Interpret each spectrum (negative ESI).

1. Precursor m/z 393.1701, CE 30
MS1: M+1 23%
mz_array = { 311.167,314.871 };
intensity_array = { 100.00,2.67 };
assignment = ["C17H27O3S- loss of C2H3NaO2",""]
Call: Ion C19H30NaO5S-, likely [M-H+HCOONa]- of C18H30O3S; structure open. Another ion of the same compound would help confirm this. Estimated probability 0.76. RT 44 s.

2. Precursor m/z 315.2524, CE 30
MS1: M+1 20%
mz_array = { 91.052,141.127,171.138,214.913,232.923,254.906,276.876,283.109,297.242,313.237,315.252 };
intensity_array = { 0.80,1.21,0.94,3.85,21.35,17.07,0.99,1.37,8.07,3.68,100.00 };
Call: Ion C18H35O4-, likely [M-H]- of C18H36O4; structure open. RT 40 s.

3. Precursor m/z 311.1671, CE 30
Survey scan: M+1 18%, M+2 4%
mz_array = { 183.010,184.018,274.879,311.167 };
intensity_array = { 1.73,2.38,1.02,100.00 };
assignment = ["C8H7O3S-","C8H8O3S-•","","precursor"]
Call: Ion C17H27O3S-, likely [M-H]- of C17H28O3S; structure open. Class: Benzene and substituted derivatives. Estimated probability 0.74. RT 44 s.
Structure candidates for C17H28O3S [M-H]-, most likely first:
- 27% 4-undecan-2-ylbenzenesulfonic acid, CCCCCCCCCC(C)c1ccc(S(=O)(=O)O)cc1
- 8% 4-undecylbenzenesulfonic acid, CCCCCCCCCCCc1ccc(S(=O)(=O)O)cc1
- 65% other

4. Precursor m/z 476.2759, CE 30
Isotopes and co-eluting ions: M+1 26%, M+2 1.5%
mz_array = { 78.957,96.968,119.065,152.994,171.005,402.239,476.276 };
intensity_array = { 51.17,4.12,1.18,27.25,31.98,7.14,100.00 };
assignment = ["","","","C3H6O5P-","C3H8O6P-","C20H37NO5P- loss of C3H6O2","precursor"]
Call: The ion is C23H43NO7P-. Class: Glycerophospholipids. Estimated probability 0.97. RT 42 s.

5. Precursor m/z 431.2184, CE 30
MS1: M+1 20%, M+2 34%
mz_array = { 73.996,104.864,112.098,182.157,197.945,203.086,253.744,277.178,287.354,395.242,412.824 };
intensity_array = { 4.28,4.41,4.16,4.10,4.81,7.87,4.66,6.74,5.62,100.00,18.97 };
assignment = ["","","","","","C16H11-","","C17H25O3-","","C22H35O6- loss of HCl",""]
Call: Tentatively CC(C)(C)c1cc(CCC(=O)OCC(CO)(CO)CO)cc(C(C)(C)C)c1O (C22H36O6, [M+Cl]-). Another ion of the same compound would help confirm this. Estimated probability 0.62. RT 41 s.

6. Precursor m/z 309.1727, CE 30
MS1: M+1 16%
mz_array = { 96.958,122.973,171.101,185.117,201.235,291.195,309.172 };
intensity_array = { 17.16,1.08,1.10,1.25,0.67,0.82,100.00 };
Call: The ion is C14H29O5S-. This scan alone may not settle the call. RT 42 s.

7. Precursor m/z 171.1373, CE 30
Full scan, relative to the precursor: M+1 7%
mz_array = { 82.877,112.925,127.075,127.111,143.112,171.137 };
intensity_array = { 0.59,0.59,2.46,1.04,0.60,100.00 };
assignment = ["","","C7H11O2- loss of C3H8","C8H15O- loss of C2H4O","","precursor"]
Call: Ion C10H19O2-, likely [M-H]- of C10H20O2; structure open. This scan alone may not settle the call. Estimated probability 0.73. RT 39 s.
Structure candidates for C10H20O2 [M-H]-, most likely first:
- 10% 2-ethyl-4,4-dimethylhexanoic acid, CCC(CC(C)(C)CC)C(=O)O
- 3% 4-methyl-2-(propan-2-yl)hexanoic acid, CCC(C)CC(C(=O)O)C(C)C
- 87% other

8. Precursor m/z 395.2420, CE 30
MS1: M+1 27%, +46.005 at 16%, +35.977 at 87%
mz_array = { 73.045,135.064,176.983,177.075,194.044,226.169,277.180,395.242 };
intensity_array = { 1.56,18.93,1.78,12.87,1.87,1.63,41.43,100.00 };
assignment = ["","C5H11O4-","","C7H13O5-","","","C17H25O3-","precursor"]
Call: Tentatively CC(C)(C)c1cc(CCC(=O)OCC(CO)(CO)CO)cc(C(C)(C)C)c1O (C22H36O6, [M-H]-). Estimated probability 0.67. RT 41 s.
Structure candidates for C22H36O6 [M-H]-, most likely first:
- 67% CC(C)(C)c1cc(CCC(=O)OCC(CO)(CO)CO)cc(C(C)(C)C)c1O
- 33% other

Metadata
Source: Homo sapiens
Instrument: Thermo Q Exactive Plus Orbitrap
This injection: method: CSH, negative mode; time: time point 14; material: jejunum lumen supernatant; factor: Time point 14
Dataset: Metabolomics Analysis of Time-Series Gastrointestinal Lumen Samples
